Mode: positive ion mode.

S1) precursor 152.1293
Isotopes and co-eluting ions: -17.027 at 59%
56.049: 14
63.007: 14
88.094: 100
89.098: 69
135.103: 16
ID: Precursor loses NH3 to 135.103. Elutes at 13.4 min. Energy setting: 50.

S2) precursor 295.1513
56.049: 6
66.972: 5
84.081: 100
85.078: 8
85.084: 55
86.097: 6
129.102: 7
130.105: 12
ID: Ion C11H24N3O4S+, likely [M+H]+ of C11H23N3O4S; structure open. Class: Carboxylic acids and derivatives. The selected precursor is its M+1 isotope peak. Elutes at 14.0 min. Energy setting: 50.

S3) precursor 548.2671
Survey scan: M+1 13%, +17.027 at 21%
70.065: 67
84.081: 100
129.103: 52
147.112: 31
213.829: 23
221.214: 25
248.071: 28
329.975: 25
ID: Low-mass fragments fit 84.081 C5H10N+, 70.065 C4H8N+. Elutes at 14.0 min. Energy setting: 50.

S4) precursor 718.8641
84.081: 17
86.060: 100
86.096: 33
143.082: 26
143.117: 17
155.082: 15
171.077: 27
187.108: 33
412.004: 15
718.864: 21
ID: Low-mass fragments fit 155.082 C7H11N2O2+, 143.117 C7H15N2O+, 143.082 C6H11N2O2+, 86.096 C5H12N+, 86.060 C4H8NO+, 84.081 C5H10N+. The spectrum may be mixed. Elutes at 14.1 min. Energy setting: 50.

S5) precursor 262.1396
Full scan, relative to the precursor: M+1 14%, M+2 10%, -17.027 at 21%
70.065: 38 = C4H8N+
84.081: 100 = C5H10N+
85.084: 7
103.325: 4
105.161: 4
111.774: 4
228.418: 60
251.373: 4
ID: [M+H]+ of C10H19N3O5; a weak lead is Alpha-Aspartyl-lysine, NCCCCC(NC(=O)C(N)CC(=O)O)C(=O)O or something close to it. Class: Carboxylic acids and derivatives. A better scan would help confirm this. Elutes at 15.0 min. Energy setting: 50.

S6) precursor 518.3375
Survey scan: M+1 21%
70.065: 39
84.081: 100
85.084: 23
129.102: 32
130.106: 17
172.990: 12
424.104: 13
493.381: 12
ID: Ion C23H45N6O7+, likely [M+H]+ of C23H44N6O7; structure open. Class: Polypeptides. The selected precursor is its M+1 isotope peak. Elutes at 15.5 min. Energy setting: 50.

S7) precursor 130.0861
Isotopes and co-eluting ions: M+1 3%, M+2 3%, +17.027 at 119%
56.049: 6 = C3H6N+ (loss of C3H6O2)
70.065: 3
84.044: 49 = C4H6NO+ (loss of C2H6O)
84.081: 100 = C5H10N+ (loss of CH2O2)
130.086: 26 = precursor
ID: [M+H]+ of C6H11NO2; best candidate, uncertain: Pipecolic acid, O=C(O)C1CCCCN1. Class: Carboxylic acids and derivatives. Elutes at 18.0 min. Energy setting: 50.
Ranked candidates for C6H11NO2 [M+H]+: Pipecolic acid, O=C(O)C1CCCCN1 0.70; not listed 0.30

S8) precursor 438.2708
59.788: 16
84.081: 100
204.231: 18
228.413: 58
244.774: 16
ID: [M+H]+ of C21H35N5O5; a weak lead is Lysyl-tyrosyl-lysine acetate, NCCCCC(N)C(=O)NC(Cc1ccc(O)cc1)C(=O)NC(CCCCN)C(=O)O or something close to it. Much of the strong signal is not assigned to this ion. Elutes at 18.0 min. Energy setting: 50.

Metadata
Organism: Escherichia coli
Instrument: Thermo Orbitrap Exploris 240
Run details: material: culture supernatant; dose: 4x MIC; strain: clinical isolate; time: 4 h
Dataset: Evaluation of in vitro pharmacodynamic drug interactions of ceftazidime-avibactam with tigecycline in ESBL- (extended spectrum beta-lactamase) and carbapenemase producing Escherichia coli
